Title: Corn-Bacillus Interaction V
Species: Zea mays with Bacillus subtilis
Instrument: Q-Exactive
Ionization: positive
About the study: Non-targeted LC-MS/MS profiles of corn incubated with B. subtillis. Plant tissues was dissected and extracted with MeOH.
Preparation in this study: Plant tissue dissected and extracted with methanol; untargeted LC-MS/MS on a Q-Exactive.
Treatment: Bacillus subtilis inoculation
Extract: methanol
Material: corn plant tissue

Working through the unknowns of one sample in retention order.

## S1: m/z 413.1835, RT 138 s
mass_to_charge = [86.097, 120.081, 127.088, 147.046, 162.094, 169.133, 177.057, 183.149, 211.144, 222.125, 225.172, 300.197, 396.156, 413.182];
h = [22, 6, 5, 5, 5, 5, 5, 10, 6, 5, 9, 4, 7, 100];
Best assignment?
Neutral losses: NH3 to 396.156. Tentative formulas, best first: C19H30N2O6P+, score 0.77; C18H29N4O5S+, score 0.09. Under C19H30N2O6P+: peaks explained: 396.156 C19H27NO6P+, 222.125 C9H21NO3P+, 211.144 C11H19N2O2+, 183.149 C10H19N2O+, 169.133 C9H17N2O+, 120.081 C8H10N+, 86.097 C5H12N+.

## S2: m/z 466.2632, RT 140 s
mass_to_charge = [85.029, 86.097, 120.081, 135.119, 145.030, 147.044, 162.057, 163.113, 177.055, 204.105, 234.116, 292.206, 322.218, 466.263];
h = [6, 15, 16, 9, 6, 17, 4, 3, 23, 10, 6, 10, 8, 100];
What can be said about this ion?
By mass alone: 120.081 C8H10N+, 86.097 C5H12N+, 85.029 C4H5O2+. Possible markers: 120.081 (phenylalanine immonium), 86.097 (leucine or isoleucine immonium).

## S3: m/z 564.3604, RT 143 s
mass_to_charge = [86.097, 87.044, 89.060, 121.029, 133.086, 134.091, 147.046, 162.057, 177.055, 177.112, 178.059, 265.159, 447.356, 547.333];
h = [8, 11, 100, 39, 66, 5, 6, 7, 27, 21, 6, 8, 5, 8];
ann = ["", "C4H7O2+", "C4H9O2+ (*CCOCCO)", "C7H5O2+", "C6H13O3+ (*CCOCCOCCO)", "", "", "", "C10H9O3+", "C8H17O4+ (*CCOCCOCCOCCO)", "", "C19H21O+", "", "C24H51O13+ (NH3 lost)"]
What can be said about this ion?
Likely dodecaethylene glycol, OCCOCCOCCOCCOCCOCCOCCOCCOCCOCCOCCOCCO (C24H50O13, [M+NH4]+). (p = 0.90).
Chance of each structure for C24H50O13 [M+NH4]+: 0.90 dodecaethylene glycol, OCCOCCOCCOCCOCCOCCOCCOCCOCCOCCOCCOCCO; 0.10 not listed

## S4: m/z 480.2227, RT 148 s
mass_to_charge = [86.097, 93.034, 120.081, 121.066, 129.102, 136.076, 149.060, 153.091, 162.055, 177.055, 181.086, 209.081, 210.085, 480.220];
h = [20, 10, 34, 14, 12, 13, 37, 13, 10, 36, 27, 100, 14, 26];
ann = ["", "C6H5O+", "", "", "", "", "C9H9O2+", "C9H13O2+", "C9H8NO2+", "C10H9O3+", "C10H13O3+", "C11H13O4+", "", "C24H34NO9+ (precursor)"]
Best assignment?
Tentative composition C24H34NO9+. (p = 0.82)

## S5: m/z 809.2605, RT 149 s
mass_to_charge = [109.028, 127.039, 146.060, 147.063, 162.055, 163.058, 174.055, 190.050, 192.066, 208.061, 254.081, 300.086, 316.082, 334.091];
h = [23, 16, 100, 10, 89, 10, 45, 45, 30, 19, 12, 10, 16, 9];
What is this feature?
By mass alone: 127.039 C6H7O3+, 109.028 C6H5O2+.

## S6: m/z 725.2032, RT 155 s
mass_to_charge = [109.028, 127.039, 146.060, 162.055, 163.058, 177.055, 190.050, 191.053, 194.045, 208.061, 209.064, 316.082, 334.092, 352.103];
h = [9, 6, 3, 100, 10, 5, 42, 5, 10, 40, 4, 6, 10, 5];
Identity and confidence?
By mass alone: 127.039 C6H7O3+, 109.028 C6H5O2+.

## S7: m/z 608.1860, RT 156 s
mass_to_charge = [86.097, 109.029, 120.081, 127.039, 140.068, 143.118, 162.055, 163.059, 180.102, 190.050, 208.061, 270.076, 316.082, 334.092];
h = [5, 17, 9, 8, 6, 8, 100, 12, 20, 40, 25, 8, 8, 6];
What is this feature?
By mass alone: 143.118 C7H15N2O+, 127.039 C6H7O3+, 120.081 C8H10N+, 109.029 C6H5O2+, 86.097 C5H12N+.

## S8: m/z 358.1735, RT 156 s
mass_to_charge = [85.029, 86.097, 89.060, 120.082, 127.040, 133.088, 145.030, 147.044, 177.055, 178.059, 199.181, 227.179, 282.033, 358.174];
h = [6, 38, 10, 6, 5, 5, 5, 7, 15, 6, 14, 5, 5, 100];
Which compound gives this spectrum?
By mass alone: 89.060 C4H9O2+, 86.097 C5H12N+, 85.029 C4H5O2+. Possible markers: 89.060 (polyethylene glycol unit), 86.097 (leucine or isoleucine immonium).

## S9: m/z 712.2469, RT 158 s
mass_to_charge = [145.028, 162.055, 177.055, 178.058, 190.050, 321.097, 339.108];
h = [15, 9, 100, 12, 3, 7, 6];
ann = ["C9H5O2+", "C9H8NO2+", "C10H9O3+", "", "", "C16H17O7+", "C16H19O8+"]
What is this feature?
[M+NH4]+ of C32H38O17; a weak lead is COc1cc(C=CC(=O)OCC2OC(CO)(OC3OC(CO)C(O)C(O)C3OC(=O)C=Cc3ccc(O)c(OC)c3)C(O)C2O)ccc1O or something close to it. (p = 0.52)

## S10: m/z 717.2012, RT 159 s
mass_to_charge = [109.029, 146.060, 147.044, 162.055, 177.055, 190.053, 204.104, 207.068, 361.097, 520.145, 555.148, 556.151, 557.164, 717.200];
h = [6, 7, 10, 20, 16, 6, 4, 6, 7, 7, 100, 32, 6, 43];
ann = ["", "", "C9H7O2+", "", "C10H9O3+", "", "", "", "", "", "C26H28NaO12+", "", "", "C32H38NaO17+ (precursor)"]
What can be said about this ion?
[M+Na]+ of C32H38O17; a weak lead is COc1cc(C=CC(=O)OCC2OC(CO)(OC3OC(CO)C(O)C(O)C3OC(=O)C=Cc3ccc(O)c(OC)c3)C(O)C2O)ccc1O or something close to it. Likely class: Cinnamic acids and derivatives. This ion alone may not settle the call. (p = 0.52)

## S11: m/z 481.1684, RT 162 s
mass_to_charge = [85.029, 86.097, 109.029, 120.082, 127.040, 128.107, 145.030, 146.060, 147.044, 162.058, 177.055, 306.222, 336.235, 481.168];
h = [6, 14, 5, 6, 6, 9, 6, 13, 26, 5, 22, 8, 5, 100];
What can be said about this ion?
By mass alone: 128.107 C7H14NO+, 86.097 C5H12N+, 85.029 C4H5O2+. Possible markers: 86.097 (leucine or isoleucine immonium).

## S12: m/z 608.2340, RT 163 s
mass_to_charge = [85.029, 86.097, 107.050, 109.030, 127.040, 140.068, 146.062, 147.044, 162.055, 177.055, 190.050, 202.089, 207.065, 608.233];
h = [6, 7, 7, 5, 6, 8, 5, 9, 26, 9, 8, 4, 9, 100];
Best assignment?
By mass alone: 86.097 C5H12N+. Possible markers: 86.097 (leucine or isoleucine immonium).

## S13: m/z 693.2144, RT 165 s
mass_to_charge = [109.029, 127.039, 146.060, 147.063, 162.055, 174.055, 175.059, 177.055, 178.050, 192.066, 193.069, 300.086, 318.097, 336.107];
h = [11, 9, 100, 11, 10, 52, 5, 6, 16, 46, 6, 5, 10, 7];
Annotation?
By mass alone: 127.039 C6H7O3+, 109.029 C6H5O2+.

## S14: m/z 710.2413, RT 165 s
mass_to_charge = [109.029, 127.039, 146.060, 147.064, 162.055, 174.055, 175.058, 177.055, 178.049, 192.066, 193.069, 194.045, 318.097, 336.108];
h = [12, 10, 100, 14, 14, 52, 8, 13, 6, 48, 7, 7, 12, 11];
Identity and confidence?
By mass alone: 127.039 C6H7O3+, 109.029 C6H5O2+.

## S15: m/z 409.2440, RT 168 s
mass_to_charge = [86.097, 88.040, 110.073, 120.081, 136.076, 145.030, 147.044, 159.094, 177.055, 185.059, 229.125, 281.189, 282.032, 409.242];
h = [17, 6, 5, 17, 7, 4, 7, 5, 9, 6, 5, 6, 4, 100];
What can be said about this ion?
By mass alone: 120.081 C8H10N+, 86.097 C5H12N+. Possible markers: 120.081 (phenylalanine immonium), 86.097 (leucine or isoleucine immonium).

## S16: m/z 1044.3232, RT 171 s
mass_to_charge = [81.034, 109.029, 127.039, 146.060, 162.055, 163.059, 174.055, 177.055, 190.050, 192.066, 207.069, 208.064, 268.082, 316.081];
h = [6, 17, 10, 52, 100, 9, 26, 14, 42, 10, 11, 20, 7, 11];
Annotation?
By mass alone: 127.039 C6H7O3+, 109.029 C6H5O2+, 81.034 C5H5O+.

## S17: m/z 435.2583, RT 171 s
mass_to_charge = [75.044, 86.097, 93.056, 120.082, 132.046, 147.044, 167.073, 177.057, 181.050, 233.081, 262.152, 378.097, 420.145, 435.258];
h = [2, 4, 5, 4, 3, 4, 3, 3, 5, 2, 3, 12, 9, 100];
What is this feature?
By mass alone: 86.097 C5H12N+, 75.044 C3H7O2+. Possible markers: 86.097 (leucine or isoleucine immonium).

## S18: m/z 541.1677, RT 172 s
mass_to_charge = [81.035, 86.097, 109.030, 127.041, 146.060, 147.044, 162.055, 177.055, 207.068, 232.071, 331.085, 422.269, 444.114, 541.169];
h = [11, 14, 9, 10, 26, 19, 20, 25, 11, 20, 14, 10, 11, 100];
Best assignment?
Unassigned.

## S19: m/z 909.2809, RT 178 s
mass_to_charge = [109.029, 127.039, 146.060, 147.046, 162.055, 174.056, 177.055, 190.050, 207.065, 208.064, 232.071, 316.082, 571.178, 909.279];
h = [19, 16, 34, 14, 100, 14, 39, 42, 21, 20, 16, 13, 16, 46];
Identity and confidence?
By mass alone: 127.039 C6H7O3+, 109.029 C6H5O2+.

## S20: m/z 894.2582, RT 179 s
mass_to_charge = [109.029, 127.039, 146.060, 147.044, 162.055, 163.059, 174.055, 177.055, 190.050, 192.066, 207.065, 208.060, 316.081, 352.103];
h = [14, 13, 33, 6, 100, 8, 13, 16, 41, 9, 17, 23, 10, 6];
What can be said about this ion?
By mass alone: 127.039 C6H7O3+, 109.029 C6H5O2+.

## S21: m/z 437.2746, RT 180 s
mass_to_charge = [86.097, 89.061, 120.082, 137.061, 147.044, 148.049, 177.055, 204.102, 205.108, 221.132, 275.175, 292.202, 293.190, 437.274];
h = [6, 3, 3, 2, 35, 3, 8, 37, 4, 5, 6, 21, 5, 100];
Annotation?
By mass alone: 89.061 C4H9O2+, 86.097 C5H12N+. Possible markers: 86.097 (leucine or isoleucine immonium).

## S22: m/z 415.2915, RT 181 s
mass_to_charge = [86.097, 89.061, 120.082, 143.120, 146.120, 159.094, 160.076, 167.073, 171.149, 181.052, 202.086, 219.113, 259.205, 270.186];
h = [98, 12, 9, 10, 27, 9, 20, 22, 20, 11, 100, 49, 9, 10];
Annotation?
By mass alone: 171.149 C9H19N2O+, 86.097 C5H12N+. Possible markers: 86.097 (leucine or isoleucine immonium).

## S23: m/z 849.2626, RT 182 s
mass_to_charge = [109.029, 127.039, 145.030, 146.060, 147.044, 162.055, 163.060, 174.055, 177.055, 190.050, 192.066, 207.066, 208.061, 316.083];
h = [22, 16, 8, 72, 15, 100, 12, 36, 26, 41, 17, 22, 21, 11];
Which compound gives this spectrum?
By mass alone: 127.039 C6H7O3+, 109.029 C6H5O2+.

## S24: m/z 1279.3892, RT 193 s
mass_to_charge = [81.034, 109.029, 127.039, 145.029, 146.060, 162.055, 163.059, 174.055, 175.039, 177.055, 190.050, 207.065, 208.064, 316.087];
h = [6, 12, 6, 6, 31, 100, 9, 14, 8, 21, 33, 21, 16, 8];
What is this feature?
By mass alone: 127.039 C6H7O3+, 109.029 C6H5O2+, 81.034 C5H5O+.

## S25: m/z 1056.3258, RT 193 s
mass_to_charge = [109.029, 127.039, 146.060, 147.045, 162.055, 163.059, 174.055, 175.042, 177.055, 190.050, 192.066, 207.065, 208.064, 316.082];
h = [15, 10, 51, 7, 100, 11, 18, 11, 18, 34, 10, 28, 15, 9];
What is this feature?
By mass alone: 127.039 C6H7O3+, 109.029 C6H5O2+.

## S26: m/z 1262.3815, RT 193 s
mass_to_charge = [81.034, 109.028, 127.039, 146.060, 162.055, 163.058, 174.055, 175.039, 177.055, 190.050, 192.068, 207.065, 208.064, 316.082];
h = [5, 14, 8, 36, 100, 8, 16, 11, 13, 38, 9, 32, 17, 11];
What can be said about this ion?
By mass alone: 127.039 C6H7O3+, 109.028 C6H5O2+, 81.034 C5H5O+.

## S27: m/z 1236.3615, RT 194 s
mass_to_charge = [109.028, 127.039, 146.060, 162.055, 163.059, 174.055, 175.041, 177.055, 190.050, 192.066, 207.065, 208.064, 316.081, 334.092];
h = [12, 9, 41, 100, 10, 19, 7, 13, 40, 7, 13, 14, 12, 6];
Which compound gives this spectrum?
By mass alone: 127.039 C6H7O3+, 109.028 C6H5O2+.

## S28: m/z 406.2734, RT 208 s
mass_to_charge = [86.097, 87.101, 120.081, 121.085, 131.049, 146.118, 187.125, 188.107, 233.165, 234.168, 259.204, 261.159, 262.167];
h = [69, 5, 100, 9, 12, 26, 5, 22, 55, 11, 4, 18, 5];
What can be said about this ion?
By mass alone: 120.081 C8H10N+, 86.097 C5H12N+. Possible markers: 120.081 (phenylalanine immonium), 86.097 (leucine or isoleucine immonium).

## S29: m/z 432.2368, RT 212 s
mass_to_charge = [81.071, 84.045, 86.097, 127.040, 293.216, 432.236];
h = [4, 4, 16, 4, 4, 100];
ann = ["C6H9+", "C4H6NO+", "C5H12N+", "", "", "C24H34NO6+ (precursor)"]
Best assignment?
Tentative composition C24H34NO6+. A better scan would help confirm this. (p = 0.77)
